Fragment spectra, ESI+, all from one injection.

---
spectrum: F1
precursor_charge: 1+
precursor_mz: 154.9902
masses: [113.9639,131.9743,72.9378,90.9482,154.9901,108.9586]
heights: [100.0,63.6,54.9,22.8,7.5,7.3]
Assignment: Reads as inorganic or metal-containing ion. Retention time: 7.7 min.

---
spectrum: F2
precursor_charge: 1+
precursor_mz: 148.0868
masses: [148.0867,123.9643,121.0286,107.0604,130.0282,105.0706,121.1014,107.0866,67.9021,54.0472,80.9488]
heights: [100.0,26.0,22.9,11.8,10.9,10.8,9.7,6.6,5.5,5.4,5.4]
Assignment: Ion formula C8H10N3+; adduct and structure open. This scan alone may not settle the call. Retention time: 8.0 min.

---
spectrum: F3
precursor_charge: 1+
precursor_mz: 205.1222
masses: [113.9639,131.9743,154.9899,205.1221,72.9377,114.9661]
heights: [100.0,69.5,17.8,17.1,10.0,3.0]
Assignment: Reads as inorganic or metal-containing ion. Retention time: 8.2 min.

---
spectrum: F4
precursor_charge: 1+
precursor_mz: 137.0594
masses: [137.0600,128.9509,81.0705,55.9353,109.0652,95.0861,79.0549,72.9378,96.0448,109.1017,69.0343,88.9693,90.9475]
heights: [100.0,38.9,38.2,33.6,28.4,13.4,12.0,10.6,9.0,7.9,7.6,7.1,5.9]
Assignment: Ion formula C8H9O2+; adduct and structure open. Retention time: 7.9 min.

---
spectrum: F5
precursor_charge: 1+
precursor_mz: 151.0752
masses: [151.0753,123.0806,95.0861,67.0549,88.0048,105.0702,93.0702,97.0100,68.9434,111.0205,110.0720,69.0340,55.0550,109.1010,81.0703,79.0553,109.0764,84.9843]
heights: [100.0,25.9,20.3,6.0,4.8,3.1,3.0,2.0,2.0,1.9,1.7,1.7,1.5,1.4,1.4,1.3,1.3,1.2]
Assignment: C9H11O2+; most likely C9H10O2 as [M+H]+. No structure assigned. Retention time: 8.2 min.
Chance of each structure for C9H10O2 [M+H]+: 2-Ethyl-4-(2-furanyl)-2-propenal, CCC(C=O)=Cc1ccco1 (0.12); 2-methyl-3-(3-methylfuran-2-yl)prop-2-enal, CC(C=O)=Cc1occc1C (0.06); not listed (0.82)
Peaks: 151.0753 C9H11O2+ (precursor); 123.0806 C8H11O+ (loss of CO); 105.0702 C8H9+ (loss of CH2O2); 95.0861 C7H11+ (loss of C2O2); 93.0702 C7H9+ (loss of C2H2O2); 81.0703 C6H9+ (loss of C3H2O2); 79.0553 C6H7+ (loss of C3H4O2); 69.0340 C4H5O+ (loss of C5H6O); 67.0549 C5H7+ (loss of C4H4O2); 55.0550 C4H7+ (loss of C5H4O2)

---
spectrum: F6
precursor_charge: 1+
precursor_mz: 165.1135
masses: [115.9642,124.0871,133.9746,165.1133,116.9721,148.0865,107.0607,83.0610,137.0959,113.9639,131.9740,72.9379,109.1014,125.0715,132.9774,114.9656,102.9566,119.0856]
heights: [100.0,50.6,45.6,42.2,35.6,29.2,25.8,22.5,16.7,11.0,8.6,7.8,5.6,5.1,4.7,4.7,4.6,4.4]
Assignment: Tentative composition C8H13N4+. Retention time: 8.0 min.

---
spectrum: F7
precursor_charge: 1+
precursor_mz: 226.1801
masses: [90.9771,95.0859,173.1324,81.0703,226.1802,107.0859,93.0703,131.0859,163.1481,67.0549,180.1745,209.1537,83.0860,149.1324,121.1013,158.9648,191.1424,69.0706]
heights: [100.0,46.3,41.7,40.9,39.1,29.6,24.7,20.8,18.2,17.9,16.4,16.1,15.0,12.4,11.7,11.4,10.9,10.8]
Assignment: Ion formula C13H24NO2+; adduct and structure open. Retention time: 8.1 min.
Peaks: 226.1802 C13H24NO2+ (precursor); 209.1537 C13H21O2+ (loss of NH3); 191.1424 C13H19O+ (loss of H2O + NH3); 180.1745 C12H22N+ (loss of CH2O2); 173.1324 C13H17+ (loss of 2 H2O + NH3); 163.1481 C12H19+ (loss of CH5NO2); 149.1324 C11H17+ (loss of C2H7NO2); 131.0859 C10H11+ (loss of C3H13NO2); 121.1013 C9H13+; 107.0859 C8H11+; 95.0859 C7H11+; 93.0703 C7H9+; 83.0860 C6H11+; 81.0703 C6H9+; 69.0706 C5H9+; 67.0549 C5H7+

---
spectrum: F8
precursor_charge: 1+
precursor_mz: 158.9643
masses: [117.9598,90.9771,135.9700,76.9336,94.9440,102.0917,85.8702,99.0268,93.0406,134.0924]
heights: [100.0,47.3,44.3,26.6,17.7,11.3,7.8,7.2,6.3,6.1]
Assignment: Reads as inorganic or metal-containing ion. Retention time: 7.7 min.

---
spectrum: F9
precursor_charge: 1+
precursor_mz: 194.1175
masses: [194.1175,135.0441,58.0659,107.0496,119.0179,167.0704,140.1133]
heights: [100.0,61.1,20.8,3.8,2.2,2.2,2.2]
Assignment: Tentatively (4-carboxyphenyl)methyl-trimethylazanium, C[N+](C)(C)Cc1ccc(C(=O)O)cc1 (C11H16NO2, [M]+). Retention time: 7.9 min.
Chance of each structure for C11H16NO2 [M]+: (4-carboxyphenyl)methyl-trimethylazanium, C[N+](C)(C)Cc1ccc(C(=O)O)cc1 (0.58); (3-carboxyphenyl)methyl-trimethylazanium, C[N+](C)(C)Cc1cccc(C(=O)O)c1 (0.06); not listed (0.36)
Peaks: 194.1175 C11H16NO2+ (precursor); 135.0441 C8H7O2+ (loss of C3H9N); 107.0496 C7H7O+ (loss of C4H9NO); 58.0659 C3H8N+

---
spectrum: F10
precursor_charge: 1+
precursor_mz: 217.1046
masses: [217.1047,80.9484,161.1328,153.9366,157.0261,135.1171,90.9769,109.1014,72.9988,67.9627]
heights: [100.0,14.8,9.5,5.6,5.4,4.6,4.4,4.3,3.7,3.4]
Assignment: Reads as inorganic or metal-containing ion. This scan alone may not settle the call. Retention time: 7.7 min.

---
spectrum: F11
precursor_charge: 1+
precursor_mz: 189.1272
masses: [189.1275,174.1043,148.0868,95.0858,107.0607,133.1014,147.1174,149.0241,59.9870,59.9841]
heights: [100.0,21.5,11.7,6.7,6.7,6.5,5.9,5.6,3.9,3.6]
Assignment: Tentative composition C13H17O+. Retention time: 7.7 min.
Peaks: 189.1275 C13H17O+ (precursor); 174.1043 C12H14O+•; 147.1174 C11H15+ (loss of C2H2O); 133.1014 C10H13+ (loss of C3H4O); 95.0858 C7H11+ (loss of C6H6O)

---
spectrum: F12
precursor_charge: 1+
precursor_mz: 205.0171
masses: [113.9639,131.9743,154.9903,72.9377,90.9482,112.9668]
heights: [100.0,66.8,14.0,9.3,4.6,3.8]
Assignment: Reads as inorganic or metal-containing ion. Retention time: 8.1 min.

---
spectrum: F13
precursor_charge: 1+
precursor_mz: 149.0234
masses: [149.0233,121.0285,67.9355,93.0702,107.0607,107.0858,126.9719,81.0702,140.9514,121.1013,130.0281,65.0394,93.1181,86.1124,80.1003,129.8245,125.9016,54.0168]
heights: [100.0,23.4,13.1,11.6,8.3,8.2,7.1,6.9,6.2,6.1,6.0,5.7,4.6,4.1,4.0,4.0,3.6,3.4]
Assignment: Tentative composition C8H5O3+. Retention time: 7.7 min.

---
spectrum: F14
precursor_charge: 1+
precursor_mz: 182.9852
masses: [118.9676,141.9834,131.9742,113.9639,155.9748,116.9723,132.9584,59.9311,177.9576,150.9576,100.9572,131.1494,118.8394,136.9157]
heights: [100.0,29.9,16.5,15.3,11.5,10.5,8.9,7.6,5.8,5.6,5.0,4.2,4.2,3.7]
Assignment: Reads as inorganic or metal-containing ion. Retention time: 8.0 min.

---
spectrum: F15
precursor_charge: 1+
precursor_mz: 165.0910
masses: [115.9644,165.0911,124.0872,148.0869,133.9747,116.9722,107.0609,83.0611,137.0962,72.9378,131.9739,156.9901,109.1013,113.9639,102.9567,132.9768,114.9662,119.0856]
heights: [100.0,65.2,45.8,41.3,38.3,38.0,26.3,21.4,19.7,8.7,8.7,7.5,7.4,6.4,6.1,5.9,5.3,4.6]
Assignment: Tentative composition C10H13O2+. Some main peaks are unassigned, so the spectrum may be mixed. Retention time: 8.0 min.

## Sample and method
Species: Rattus norvegicus
Acquired on: Q Exactive
This injection: strain: Sprague Dawley; sleep: ad libitum; treatment: prebiotic diet (GOS and polydextrose); method: C18 reverse phase, positive mode, Q Exactive; material: feces; extract: methanol-water methanol-water (1:1); time: time point 4; latitude and longitude as deposited: 42.06 N, 87.67 W
Project: ONR Primary - Stool and Plasma
Repository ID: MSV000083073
